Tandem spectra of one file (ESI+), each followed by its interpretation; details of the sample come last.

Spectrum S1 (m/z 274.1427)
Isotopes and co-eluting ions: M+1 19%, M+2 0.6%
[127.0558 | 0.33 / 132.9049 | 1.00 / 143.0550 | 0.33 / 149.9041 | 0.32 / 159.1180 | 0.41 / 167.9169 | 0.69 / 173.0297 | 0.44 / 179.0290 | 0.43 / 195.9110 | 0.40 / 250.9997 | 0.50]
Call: Ion formula C16H20NO3+; adduct and structure open. A better scan would help confirm this. Some main peaks are unassigned, so the spectrum may be mixed. Elutes at 306 s. Energy setting: 15.

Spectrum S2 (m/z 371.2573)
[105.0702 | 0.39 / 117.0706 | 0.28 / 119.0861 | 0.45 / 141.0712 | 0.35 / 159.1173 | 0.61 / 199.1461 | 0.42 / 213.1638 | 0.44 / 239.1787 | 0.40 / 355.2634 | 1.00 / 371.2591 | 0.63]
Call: Ion formula C24H35O3+; adduct and structure open. The spectrum may be mixed. Elutes at 443 s. Energy setting: 15.

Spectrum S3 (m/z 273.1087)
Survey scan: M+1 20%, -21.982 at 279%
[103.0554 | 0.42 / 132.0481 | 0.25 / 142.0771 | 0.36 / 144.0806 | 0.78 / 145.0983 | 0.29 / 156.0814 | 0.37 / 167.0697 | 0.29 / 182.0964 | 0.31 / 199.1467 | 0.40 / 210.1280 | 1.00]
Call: Ion formula C14H18NaO4+; adduct and structure open. Another ion of the same compound would help confirm this. Some main peaks are unassigned, so the spectrum may be mixed. Elutes at 365 s. Energy setting: 15.

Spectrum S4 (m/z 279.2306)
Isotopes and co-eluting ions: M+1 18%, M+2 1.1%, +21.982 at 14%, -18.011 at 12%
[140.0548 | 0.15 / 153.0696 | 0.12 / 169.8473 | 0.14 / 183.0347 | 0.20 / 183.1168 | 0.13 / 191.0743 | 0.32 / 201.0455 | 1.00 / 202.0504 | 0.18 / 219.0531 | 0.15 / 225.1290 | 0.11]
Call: Best ion formula, uncertain: C18H31O2+. A better scan would help confirm this. Some main peaks are unassigned, so the spectrum may be mixed. Elutes at 436 s. Energy setting: 15.

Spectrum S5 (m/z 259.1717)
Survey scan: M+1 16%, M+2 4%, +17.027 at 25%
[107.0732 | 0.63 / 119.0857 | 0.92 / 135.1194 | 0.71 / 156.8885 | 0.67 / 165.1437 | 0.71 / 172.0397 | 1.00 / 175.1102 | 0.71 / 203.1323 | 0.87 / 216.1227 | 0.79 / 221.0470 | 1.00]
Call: Best ion formula, uncertain: C17H23O2+. A better scan would help confirm this. Some main peaks are unassigned, so the spectrum may be mixed. Elutes at 427 s. Energy setting: 15.

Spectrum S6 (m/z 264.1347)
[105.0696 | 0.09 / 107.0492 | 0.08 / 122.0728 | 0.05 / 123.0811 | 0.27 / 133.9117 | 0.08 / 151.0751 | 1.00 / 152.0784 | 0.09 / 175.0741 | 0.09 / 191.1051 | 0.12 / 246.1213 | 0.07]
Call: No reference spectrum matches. Formula candidates: C13H18N3O3+ 0.85. If right, neutral C13H17N3O3, [M+H]+. Assuming C13H18N3O3+: assigned ions: 151.0751 C9H11O2+, 123.0811 C8H11O+, 107.0492 C7H7O+, 105.0696 C8H9+. Elutes at 321 s. Energy setting: 15.

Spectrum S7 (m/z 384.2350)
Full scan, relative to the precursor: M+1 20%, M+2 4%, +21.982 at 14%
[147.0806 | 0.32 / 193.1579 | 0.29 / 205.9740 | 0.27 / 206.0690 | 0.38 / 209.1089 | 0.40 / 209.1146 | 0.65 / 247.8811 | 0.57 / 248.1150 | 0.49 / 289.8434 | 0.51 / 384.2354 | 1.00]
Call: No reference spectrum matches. Formula: undetermined. Elutes at 309 s. Energy setting: 15.

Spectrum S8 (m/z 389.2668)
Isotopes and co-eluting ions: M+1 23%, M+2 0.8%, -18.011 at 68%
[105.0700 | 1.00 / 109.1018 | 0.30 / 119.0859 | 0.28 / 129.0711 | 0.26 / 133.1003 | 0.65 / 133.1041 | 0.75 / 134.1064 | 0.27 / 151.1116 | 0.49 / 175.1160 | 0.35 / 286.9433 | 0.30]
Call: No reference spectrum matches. Formula: undetermined. Low-mass fragments fit 129.0711 C10H9+, 119.0859 C9H11+, 109.1018 C8H13+, 105.0700 C8H9+. Elutes at 412 s. Energy setting: 15.

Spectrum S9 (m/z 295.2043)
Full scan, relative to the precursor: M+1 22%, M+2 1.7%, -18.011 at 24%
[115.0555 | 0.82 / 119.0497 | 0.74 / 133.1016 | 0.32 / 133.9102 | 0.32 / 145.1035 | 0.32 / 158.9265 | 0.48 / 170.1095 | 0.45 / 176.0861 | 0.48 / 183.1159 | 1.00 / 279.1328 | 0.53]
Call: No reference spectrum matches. Formula candidates: C21H27O+ 0.58. Assuming C21H27O+: peaks explained: 183.1159 C14H15+, 133.1016 C10H13+, 119.0497 C8H7O+, 115.0555 C9H7+. Elutes at 358 s. Energy setting: 15.

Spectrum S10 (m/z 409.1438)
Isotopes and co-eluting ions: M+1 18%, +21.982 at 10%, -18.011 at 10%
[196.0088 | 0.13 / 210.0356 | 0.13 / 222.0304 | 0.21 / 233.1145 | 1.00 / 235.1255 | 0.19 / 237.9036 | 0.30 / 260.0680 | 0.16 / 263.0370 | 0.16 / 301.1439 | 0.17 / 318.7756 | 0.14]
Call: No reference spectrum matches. Formula: undetermined. Losses from the precursor: C6H8O6 to 233.1145. Elutes at 337 s. Energy setting: 15.

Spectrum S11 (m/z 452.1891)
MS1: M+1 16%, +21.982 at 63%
[123.0444 | 0.15 C7H7O2+ / 138.0916 | 0.08 C8H12NO+ / 154.1222 | 0.02 / 276.1582 | 1.00 C16H22NO3+ (C6H8O6 lost) / 277.1615 | 0.18]
Call: C22H30NO9+; most likely C22H29NO9 as [M+H]+. No structure assigned. Likely class: Organooxygen compounds. Elutes at 341 s. Energy setting: 15.

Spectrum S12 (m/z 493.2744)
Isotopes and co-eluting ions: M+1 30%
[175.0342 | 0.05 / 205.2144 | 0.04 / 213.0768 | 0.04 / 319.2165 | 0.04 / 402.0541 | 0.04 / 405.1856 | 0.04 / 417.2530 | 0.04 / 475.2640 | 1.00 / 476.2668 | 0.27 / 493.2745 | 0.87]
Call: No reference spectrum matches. Formula candidates: C26H41N2O5S+ 0.10. Losses from the precursor: H2O to 475.2640. Elutes at 454 s. Energy setting: 15.

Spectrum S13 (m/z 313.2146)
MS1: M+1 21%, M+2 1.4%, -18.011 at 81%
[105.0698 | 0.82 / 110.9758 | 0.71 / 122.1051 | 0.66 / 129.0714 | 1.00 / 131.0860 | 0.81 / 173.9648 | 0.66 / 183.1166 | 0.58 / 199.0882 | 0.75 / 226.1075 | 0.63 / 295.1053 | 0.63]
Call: Best ion formula, uncertain: C21H29O2+. A better scan would help confirm this. Some main peaks are unassigned, so the spectrum may be mixed. Elutes at 357 s. Energy setting: 15.

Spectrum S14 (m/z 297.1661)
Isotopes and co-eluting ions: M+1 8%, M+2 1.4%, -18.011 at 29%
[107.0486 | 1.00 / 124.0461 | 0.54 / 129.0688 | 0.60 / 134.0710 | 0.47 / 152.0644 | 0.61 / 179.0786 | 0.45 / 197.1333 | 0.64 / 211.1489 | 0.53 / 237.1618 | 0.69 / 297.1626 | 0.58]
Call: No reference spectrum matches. Formula: undetermined. Elutes at 318 s. Energy setting: 15.

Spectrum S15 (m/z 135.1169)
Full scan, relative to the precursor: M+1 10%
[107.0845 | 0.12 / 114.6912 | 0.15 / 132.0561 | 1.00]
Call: Best ion formula, uncertain: C10H15+. Another ion of the same compound would help confirm this. Some main peaks are unassigned, so the spectrum may be mixed. Elutes at 395 s. Energy setting: 15.

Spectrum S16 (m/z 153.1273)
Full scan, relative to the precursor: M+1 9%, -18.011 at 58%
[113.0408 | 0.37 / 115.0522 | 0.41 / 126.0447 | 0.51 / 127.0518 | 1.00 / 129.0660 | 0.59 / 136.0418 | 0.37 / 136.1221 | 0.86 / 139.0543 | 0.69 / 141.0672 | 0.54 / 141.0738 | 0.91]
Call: Best ion formula, uncertain: C10H17O+. Some main peaks are unassigned, so the spectrum may be mixed. Elutes at 394 s. Energy setting: 15.

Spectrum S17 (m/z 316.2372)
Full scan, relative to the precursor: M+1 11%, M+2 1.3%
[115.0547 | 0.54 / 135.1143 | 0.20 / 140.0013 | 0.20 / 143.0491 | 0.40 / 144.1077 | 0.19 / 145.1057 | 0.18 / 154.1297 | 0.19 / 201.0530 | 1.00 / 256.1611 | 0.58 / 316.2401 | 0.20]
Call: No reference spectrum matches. Formula: undetermined. Low-mass fragments fit 115.0547 C9H7+. Elutes at 403 s. Energy setting: 15.

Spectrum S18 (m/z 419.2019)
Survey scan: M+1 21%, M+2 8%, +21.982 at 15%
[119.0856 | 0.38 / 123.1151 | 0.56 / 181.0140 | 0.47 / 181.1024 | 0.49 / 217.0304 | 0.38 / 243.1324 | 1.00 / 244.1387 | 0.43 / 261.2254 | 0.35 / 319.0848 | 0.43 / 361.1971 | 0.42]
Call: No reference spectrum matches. Formula: undetermined. Low-mass fragments fit 119.0856 C9H11+. Elutes at 453 s. Energy setting: 15.

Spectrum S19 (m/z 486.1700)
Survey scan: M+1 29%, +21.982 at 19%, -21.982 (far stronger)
[119.0863 | 0.24 C9H11+ / 133.1009 | 0.44 C10H13+ / 171.1167 | 0.27 C13H15+ / 195.1181 | 0.28 C15H15+ / 253.1936 | 0.34 / 267.2098 | 0.29 / 277.1955 | 0.41 C21H25+ / 283.2063 | 0.42 C20H27O+ / 295.2041 | 1.00 / 313.2178 | 0.52]
Call: Best ion formula, uncertain: C23H29NNaO9+. Another ion of the same compound would help confirm this. Elutes at 354 s. Energy setting: 15.

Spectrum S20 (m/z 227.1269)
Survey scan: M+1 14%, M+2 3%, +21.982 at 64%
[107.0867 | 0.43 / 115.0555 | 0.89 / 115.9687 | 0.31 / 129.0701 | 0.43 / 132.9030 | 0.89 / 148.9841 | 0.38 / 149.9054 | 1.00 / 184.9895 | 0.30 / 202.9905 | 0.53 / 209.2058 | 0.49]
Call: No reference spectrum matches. Formula: undetermined. Elutes at 332 s. Energy setting: 15.

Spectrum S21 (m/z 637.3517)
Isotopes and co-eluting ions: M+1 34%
[461.3209 | 1.00 C26H46NaO5+ (C6H8O6 lost) / 462.3248 | 0.31 / 463.3269 | 0.04 / 637.3510 | 0.33 precursor]
Call: Best ion formula, uncertain: C32H54NaO11+. A better scan would help confirm this. Elutes at 409 s. Energy setting: 15.

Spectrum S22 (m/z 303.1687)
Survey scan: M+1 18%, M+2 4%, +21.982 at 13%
[106.0649 | 0.06 C7H8N+ (C10H15NO3 lost) / 110.0962 | 0.07 C7H12N+ (C10H11NO3 lost) / 120.0811 | 0.30 C8H10N+ (C9H13NO3 lost) / 121.0881 | 0.11 / 124.0756 | 0.15 C7H10NO+ (C10H13NO2 lost) / 138.0919 | 0.04 C8H12NO+ (C9H11NO2 lost) / 162.0929 | 0.05 C10H12NO+ (C7H11NO2 lost) / 180.1010 | 1.00 C10H14NO2+ (C7H9NO lost) / 181.1060 | 0.13 / 209.8709 | 0.26]
Call: Best ion formula, uncertain: C17H23N2O3+. This spectrum alone may not be enough to confirm it. Elutes at 317 s. Energy setting: 15.
Candidates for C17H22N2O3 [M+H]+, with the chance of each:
- CCC1=C(C)C(=O)NC1=Cc1[nH]c(C)c(CCC(=O)O)c1C 0.13
- CCC1=C(CC)C(=Cc2[nH]cc(CCC(=O)O)c2C)NC1=O 0.03
- something else 0.84

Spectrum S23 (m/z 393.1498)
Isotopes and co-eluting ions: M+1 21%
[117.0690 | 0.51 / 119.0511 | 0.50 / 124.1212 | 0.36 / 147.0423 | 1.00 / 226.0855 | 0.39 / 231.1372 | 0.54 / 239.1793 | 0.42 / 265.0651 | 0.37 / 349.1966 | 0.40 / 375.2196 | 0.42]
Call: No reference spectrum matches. Formula: undetermined. Elutes at 420 s. Energy setting: 15.

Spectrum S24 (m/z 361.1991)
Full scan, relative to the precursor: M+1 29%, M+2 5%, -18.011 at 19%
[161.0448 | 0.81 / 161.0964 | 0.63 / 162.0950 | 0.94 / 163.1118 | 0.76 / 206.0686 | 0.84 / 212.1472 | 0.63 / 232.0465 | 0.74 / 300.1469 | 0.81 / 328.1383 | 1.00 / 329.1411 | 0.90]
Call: Best ion formula, uncertain: C21H29O5+. A better scan would help confirm this. Some main peaks are unassigned, so the spectrum may be mixed. Elutes at 337 s. Energy setting: 15.

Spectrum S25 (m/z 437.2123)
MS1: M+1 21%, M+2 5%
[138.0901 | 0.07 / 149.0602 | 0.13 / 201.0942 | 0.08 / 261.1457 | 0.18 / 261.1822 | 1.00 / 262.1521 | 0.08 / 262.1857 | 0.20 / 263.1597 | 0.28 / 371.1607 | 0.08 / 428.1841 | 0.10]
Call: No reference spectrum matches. Formula: undetermined. Losses from the precursor: C6H8O6 to 261.1822. Elutes at 404 s. Energy setting: 15.

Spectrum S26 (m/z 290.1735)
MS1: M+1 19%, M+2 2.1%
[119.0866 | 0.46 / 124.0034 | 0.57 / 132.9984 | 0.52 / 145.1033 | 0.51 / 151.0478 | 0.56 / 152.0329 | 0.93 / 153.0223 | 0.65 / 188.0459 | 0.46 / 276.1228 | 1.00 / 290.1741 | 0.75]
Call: Best ion formula, uncertain: C17H24NO3+. A better scan would help confirm this. Some main peaks are unassigned, so the spectrum may be mixed. Elutes at 341 s. Energy setting: 15.

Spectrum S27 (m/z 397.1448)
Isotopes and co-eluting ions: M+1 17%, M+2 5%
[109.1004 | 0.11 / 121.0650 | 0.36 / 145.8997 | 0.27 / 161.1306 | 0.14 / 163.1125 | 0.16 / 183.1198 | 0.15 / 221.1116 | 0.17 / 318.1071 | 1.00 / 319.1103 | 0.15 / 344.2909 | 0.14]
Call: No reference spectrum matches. Formula: undetermined. Losses from the precursor: C6H8O6 to 221.1116. Elutes at 386 s. Energy setting: 15.

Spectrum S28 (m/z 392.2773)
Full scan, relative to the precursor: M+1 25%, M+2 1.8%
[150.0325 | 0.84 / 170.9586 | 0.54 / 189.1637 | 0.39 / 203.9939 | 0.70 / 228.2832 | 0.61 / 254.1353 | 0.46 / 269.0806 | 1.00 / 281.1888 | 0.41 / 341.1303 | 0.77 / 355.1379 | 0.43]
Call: Best ion formula, uncertain: C23H38NO4+. A better scan would help confirm this. Some main peaks are unassigned, so the spectrum may be mixed. Elutes at 452 s. Energy setting: 15.

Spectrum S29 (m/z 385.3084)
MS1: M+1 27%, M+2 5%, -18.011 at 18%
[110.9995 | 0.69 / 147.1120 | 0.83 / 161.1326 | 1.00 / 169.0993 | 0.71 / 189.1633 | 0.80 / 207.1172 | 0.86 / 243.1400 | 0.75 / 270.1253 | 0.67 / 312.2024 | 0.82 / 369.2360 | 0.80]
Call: Ion formula C26H41O2+; adduct and structure open. A better scan would help confirm this. Some main peaks are unassigned, so the spectrum may be mixed. Elutes at 411 s. Energy setting: 15.

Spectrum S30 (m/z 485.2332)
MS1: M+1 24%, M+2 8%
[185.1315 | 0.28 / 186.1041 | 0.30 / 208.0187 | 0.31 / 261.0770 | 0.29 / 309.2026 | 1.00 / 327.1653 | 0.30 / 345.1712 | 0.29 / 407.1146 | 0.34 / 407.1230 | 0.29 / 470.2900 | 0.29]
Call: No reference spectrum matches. Formula: undetermined. Losses from the precursor: C6H8O6 to 309.2026. Elutes at 416 s. Energy setting: 15.

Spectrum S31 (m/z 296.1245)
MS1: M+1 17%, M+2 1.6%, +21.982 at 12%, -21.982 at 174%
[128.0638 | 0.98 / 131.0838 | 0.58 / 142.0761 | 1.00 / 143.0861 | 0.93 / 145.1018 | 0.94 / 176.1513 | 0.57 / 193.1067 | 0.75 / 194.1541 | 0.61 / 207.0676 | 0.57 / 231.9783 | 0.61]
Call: Best ion formula, uncertain: C16H19NNaO3+. Another ion of the same compound would help confirm this. Elutes at 398 s. Energy setting: 15.

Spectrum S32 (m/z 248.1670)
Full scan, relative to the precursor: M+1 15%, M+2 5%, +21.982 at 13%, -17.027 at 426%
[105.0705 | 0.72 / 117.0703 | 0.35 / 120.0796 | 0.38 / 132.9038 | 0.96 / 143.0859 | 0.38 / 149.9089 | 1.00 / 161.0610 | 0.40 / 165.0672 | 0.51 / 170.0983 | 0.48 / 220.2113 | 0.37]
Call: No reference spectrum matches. Formula: undetermined. Low-mass fragments fit 143.0859 C11H11+, 117.0703 C9H9+, 105.0705 C8H9+. Elutes at 395 s. Energy setting: 15.

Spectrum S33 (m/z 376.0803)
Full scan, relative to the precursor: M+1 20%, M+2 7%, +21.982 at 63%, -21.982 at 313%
[142.0736 | 0.07 / 191.0662 | 0.07 / 211.0365 | 0.20 C11H8NaO3+ (C5H11NO3S lost) / 229.1102 | 0.08 / 274.1372 | 0.07 / 296.1241 | 1.00 C16H19NNaO3+ (SO3 lost) / 297.1238 | 0.27 / 298.1320 | 0.10 / 320.2685 | 0.08 / 333.1576 | 0.06]
Call: C16H19NNaO6S+; most likely C16H19NO6S as [M+Na]+. No structure assigned. Another ion of the same compound would help confirm this. Elutes at 398 s. Energy setting: 15.

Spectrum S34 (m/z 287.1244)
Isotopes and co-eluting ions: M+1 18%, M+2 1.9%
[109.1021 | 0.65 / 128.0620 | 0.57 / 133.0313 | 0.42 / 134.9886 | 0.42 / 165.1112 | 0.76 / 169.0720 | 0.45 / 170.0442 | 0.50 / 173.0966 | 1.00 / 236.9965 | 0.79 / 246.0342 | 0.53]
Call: Best ion formula, uncertain: C15H20NaO4+. A better scan would help confirm this. Some main peaks are unassigned, so the spectrum may be mixed. Elutes at 363 s. Energy setting: 15.

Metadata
Instrument: Waters SYNAPT G2-S
